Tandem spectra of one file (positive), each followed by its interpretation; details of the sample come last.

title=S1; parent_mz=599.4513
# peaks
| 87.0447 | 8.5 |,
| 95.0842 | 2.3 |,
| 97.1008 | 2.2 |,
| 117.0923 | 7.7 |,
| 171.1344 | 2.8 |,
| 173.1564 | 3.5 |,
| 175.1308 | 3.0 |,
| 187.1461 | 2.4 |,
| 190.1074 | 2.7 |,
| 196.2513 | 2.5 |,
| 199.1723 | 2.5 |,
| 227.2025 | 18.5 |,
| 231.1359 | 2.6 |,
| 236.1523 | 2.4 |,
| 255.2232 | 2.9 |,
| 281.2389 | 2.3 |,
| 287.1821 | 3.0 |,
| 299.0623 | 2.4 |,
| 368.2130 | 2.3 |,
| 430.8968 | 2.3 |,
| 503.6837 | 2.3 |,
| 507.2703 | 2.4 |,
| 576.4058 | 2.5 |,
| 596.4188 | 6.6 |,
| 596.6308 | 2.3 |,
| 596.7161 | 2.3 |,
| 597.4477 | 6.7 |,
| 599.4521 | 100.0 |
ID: Tentative composition C32H64NaO8+. This ion alone may not settle the call. Retention 519 s.

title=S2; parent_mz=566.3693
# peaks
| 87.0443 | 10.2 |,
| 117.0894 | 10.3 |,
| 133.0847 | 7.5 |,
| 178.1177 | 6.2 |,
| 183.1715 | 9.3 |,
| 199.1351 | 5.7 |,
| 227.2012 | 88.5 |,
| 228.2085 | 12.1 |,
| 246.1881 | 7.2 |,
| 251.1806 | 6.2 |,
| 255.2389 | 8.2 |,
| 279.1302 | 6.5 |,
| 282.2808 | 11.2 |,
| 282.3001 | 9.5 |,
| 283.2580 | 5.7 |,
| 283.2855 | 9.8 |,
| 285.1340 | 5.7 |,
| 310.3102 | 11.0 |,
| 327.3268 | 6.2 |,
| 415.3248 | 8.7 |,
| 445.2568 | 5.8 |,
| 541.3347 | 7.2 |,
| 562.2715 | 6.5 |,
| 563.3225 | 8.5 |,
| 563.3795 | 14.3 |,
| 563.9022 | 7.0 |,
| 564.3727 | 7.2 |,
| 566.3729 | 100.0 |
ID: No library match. No confident formula. Small ions: 87.0443 C4H7O2+. Retention 520 s.

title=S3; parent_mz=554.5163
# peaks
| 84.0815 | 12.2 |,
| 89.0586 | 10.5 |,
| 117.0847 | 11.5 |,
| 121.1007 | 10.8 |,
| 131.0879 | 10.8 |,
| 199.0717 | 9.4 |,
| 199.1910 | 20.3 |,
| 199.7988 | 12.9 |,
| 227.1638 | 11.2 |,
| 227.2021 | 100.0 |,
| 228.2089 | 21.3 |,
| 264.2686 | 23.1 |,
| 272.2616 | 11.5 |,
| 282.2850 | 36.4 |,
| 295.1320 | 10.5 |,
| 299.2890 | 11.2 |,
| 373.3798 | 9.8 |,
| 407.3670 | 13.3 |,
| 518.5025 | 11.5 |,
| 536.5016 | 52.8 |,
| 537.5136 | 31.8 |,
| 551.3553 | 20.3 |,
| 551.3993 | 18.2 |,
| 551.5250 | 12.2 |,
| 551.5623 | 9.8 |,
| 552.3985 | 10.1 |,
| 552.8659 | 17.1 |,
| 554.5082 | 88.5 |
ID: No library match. No confident formula. Small ions: 121.1007 C9H13+, 89.0586 C4H9O2+, 84.0815 C5H10N+. Retention 521 s.

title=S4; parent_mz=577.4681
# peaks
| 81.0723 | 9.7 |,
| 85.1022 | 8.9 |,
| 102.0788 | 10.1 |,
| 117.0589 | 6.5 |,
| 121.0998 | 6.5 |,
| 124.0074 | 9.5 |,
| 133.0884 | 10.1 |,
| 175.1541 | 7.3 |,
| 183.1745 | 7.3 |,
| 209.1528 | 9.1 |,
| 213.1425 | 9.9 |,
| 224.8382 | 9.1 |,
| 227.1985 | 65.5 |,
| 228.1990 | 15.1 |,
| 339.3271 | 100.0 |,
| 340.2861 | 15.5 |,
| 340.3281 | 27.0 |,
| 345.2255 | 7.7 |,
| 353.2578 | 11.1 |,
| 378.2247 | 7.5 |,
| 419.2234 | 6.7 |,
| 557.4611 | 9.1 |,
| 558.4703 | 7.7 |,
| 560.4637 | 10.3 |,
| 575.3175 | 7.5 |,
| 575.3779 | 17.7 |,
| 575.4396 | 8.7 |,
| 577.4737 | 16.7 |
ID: Tentative composition C32H65O8+. This scan alone may not settle the call. Retention 521 s.

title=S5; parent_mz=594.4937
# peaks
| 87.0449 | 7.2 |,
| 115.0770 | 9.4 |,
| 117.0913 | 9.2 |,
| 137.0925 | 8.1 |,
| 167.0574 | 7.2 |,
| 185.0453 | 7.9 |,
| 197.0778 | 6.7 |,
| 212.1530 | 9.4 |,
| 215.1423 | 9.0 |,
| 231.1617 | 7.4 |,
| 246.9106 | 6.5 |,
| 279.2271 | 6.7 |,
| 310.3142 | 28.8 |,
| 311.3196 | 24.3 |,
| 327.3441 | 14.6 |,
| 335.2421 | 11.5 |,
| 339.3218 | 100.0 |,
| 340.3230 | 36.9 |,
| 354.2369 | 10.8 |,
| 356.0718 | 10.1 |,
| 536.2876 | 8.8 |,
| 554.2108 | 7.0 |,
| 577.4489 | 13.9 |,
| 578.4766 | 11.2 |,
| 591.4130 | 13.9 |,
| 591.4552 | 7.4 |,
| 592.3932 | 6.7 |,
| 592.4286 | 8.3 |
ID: Tentative composition C32H68NO8+. This ion alone may not settle the call. Retention 522 s.

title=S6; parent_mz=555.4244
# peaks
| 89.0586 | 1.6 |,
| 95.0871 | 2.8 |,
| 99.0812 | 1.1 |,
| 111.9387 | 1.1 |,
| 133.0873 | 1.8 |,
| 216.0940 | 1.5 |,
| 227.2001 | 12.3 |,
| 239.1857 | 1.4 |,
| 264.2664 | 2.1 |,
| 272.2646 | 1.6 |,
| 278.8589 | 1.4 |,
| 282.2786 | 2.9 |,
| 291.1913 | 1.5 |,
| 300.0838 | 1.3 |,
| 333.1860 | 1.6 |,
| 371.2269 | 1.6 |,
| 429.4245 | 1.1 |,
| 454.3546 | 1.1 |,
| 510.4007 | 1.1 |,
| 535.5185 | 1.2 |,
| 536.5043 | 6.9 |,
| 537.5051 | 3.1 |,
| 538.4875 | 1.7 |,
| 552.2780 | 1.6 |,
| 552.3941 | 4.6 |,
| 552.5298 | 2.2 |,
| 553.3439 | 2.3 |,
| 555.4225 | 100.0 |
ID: Composition C30H60NaO7+; not identified further. This scan alone may not settle the call. Retention 523 s.

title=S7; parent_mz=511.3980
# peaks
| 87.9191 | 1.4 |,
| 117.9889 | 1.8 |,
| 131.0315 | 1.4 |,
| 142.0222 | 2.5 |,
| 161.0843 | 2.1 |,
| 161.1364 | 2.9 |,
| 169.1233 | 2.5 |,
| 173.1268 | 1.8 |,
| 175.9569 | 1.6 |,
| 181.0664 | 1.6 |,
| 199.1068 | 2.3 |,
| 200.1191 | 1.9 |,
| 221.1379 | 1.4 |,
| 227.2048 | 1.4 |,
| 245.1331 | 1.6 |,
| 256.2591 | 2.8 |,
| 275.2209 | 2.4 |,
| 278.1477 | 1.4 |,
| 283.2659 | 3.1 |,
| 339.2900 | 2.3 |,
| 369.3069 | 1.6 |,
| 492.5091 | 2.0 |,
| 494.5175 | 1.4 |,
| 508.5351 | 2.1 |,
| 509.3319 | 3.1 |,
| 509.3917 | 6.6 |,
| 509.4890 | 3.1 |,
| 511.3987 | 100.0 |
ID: Tentative composition C28H56NaO6+. This scan alone may not settle the call. Retention 523 s.

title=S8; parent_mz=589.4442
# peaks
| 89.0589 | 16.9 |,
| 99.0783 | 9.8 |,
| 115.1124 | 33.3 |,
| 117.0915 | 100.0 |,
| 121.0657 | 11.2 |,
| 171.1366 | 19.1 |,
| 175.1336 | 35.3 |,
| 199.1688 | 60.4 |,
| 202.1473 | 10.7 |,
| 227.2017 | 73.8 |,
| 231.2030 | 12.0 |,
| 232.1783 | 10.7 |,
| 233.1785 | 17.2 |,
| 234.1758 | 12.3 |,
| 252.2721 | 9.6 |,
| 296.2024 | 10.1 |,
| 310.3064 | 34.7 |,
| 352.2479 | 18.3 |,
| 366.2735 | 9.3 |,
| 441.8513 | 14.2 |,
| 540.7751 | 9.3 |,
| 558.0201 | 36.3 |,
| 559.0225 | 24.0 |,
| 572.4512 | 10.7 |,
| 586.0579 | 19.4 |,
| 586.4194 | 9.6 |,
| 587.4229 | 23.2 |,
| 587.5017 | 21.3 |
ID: Tentative composition C36H61O6+. Retention 525 s.

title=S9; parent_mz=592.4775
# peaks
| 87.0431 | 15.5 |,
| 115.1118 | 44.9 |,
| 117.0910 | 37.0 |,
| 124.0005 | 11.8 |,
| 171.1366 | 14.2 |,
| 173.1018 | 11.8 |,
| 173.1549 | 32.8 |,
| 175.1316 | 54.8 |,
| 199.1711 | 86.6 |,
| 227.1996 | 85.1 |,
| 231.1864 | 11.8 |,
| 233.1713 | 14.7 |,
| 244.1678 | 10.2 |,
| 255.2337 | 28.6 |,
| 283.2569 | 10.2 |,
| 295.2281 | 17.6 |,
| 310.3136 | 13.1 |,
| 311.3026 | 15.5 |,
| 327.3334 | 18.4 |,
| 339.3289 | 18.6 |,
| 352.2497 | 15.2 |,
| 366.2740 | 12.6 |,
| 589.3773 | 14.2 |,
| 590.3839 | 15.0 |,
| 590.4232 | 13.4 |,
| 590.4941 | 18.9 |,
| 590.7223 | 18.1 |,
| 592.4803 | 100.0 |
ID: Tentative composition C32H66NO8+. This scan alone may not settle the call. Retention 525 s.

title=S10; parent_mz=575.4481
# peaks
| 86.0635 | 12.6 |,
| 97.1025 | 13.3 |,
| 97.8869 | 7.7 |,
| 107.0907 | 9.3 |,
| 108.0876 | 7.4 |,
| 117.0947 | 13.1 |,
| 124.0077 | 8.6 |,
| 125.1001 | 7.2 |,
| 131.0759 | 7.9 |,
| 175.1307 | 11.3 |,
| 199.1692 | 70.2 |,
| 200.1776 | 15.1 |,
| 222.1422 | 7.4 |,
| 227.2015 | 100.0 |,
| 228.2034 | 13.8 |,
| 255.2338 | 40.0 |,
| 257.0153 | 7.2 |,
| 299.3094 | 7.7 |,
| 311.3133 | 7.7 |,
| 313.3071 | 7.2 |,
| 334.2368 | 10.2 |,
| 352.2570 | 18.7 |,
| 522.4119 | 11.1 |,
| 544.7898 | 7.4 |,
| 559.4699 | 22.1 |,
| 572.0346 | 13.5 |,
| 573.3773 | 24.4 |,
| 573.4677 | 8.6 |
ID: Tentative composition C32H63O8+. This scan alone may not settle the call. Retention 526 s.
Peak assignments: 227.2015 C14H27O2+ | 199.1692 C12H23O2+

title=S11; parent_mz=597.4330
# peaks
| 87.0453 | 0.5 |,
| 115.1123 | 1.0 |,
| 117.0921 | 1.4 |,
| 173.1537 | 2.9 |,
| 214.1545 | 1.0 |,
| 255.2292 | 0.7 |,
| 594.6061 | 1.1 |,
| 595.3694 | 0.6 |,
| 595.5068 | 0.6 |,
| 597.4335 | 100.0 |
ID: Tentative composition C32H62NaO8+. This ion alone may not settle the call. Retention 527 s.

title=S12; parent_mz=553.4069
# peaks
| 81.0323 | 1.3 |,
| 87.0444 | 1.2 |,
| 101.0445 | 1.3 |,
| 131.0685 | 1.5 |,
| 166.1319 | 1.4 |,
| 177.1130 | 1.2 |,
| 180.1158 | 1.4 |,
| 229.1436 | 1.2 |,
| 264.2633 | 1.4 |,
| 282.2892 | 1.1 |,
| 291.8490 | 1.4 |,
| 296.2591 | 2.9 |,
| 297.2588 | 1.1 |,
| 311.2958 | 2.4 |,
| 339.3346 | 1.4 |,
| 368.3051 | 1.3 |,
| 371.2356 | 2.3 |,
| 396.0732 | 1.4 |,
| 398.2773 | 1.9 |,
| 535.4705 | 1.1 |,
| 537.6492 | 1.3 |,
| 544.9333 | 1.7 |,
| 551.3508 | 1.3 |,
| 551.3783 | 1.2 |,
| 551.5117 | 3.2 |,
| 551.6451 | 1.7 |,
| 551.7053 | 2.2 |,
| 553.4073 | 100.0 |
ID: Tentative composition C30H58NaO7+. This scan alone may not settle the call. Retention 529 s.

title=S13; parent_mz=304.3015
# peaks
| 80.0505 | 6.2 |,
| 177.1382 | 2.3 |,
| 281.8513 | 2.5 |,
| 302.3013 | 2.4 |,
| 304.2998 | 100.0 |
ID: Tentative composition C21H38N+. This scan alone may not settle the call. Retention 531 s.

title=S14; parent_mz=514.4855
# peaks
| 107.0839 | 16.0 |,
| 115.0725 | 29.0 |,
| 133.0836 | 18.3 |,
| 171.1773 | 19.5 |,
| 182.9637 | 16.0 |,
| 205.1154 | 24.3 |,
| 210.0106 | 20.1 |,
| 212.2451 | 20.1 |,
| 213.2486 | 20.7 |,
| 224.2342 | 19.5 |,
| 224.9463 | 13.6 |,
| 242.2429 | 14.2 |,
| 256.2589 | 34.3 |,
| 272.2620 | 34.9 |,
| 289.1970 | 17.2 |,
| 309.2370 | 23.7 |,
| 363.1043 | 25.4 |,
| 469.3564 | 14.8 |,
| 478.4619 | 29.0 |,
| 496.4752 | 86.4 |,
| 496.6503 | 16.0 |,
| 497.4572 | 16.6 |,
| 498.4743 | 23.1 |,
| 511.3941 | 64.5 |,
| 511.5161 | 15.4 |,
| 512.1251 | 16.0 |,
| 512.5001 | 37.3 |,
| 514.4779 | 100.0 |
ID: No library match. No confident formula. Precursor loses NH3 to 497.4572, H2O to 496.4752, 2 H2O to 478.4619. Retention 533 s.

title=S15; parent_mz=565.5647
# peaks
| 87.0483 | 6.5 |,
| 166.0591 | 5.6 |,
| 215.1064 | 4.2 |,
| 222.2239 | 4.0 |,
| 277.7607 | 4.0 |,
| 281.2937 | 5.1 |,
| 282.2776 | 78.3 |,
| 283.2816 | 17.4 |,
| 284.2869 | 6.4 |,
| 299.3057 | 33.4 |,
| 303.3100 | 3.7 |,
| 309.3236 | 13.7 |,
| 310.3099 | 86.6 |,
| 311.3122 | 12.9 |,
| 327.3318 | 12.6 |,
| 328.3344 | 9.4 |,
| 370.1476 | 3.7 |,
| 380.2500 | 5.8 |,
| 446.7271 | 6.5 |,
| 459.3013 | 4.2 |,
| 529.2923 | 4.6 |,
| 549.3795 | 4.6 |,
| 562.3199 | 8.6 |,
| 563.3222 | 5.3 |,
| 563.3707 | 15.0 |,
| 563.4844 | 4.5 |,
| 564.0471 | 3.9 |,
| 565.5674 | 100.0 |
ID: Tentative composition C36H73N2O2+. Retention 533 s.
Structure candidates for C36H72N2O2 [M+H]+, most likely first: N-[2-(hexadecanoylamino)ethyl]octadecanamide, CCCCCCCCCCCCCCCCCC(=O)NCCNC(=O)CCCCCCCCCCCCCCC, p=29% | N-[4-(hexadecanoylamino)butyl]hexadecanamide, CCCCCCCCCCCCCCCC(=O)NCCCCNC(=O)CCCCCCCCCCCCCCC, p=6% | none of these, p=65%
Peak assignments: 565.5674 precursor | 310.3099 C20H40NO+ | 299.3057 C18H39N2O+ | 282.2776 C18H36NO+ | 281.2937 C18H37N2+

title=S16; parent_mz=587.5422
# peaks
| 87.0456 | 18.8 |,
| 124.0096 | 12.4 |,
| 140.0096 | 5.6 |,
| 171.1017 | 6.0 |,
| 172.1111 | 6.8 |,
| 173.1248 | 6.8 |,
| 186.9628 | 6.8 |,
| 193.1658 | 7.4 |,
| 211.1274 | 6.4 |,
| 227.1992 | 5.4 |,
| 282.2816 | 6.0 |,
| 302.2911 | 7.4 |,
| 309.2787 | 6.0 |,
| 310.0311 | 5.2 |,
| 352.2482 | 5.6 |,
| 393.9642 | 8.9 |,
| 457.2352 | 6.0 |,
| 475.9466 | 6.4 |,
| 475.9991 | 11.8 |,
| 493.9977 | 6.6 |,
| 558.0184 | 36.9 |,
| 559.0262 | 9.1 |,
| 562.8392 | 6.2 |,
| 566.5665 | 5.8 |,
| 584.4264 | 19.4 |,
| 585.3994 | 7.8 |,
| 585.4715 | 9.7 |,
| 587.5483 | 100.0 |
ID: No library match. No confident formula. Small ions: 172.1111 C12H14N+, 171.1017 C9H15O3+. Retention 538 s.

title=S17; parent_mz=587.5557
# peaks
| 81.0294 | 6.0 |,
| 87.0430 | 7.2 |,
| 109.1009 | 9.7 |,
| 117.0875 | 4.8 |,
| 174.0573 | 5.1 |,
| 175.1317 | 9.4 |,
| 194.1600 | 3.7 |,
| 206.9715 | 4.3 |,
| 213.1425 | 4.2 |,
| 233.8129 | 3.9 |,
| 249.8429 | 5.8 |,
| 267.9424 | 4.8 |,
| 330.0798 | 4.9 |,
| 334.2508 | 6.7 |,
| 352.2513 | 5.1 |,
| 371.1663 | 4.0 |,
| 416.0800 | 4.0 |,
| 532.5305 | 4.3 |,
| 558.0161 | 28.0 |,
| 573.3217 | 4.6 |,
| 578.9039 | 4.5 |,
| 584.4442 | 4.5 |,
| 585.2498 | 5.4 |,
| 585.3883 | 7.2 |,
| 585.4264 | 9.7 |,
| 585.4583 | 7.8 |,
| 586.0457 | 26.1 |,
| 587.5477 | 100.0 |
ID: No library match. No confident formula. Small ions: 109.1009 C8H13+, 87.0430 C4H7O2+. Retention 538 s.

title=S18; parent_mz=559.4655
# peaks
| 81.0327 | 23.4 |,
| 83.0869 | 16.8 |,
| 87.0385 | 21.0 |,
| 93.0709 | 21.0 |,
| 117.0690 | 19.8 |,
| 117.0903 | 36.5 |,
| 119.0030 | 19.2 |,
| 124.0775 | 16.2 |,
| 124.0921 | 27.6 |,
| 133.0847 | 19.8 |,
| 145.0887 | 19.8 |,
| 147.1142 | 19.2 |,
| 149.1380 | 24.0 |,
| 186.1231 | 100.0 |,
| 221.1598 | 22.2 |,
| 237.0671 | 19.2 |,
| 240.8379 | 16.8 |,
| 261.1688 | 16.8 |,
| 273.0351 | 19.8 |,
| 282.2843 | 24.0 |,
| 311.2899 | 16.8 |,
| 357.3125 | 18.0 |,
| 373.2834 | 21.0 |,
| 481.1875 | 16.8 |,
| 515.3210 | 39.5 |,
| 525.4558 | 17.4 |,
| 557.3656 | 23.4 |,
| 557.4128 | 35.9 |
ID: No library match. No confident formula. Small ions: 117.0690 C9H9+. Retention 540 s.

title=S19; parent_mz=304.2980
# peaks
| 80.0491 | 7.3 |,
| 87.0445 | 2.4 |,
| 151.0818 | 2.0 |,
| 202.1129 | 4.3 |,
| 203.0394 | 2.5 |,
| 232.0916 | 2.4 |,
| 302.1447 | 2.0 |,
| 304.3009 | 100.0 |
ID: Composition C21H38N+; not identified further. This scan alone may not settle the call. Retention 545 s.

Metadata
Organism or sample type: Homo sapiens
Mass spectrometer: maXis impact HD
Material: stool (fecal swab)
Extract: 90% ethanol-water
Method: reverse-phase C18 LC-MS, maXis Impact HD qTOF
Data set: American Gut Phase 1 - Metabolomics
